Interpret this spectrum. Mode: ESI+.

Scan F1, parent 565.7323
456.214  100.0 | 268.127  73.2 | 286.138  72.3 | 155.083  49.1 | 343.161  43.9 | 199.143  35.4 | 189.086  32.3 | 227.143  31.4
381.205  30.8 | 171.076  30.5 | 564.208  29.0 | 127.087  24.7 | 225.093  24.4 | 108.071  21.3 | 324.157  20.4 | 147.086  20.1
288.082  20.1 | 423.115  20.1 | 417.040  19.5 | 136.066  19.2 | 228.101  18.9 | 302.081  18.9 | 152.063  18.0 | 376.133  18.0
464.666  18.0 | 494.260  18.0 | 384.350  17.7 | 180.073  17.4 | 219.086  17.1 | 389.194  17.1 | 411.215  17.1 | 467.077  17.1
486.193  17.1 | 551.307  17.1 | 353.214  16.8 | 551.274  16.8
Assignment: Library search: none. No confident formula. By mass alone: 127.087 C6H11N2O+. Elutes at 2.8 min.

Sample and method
MS platform: maXis
Run type: blank
Title: CF Strains ASM Media
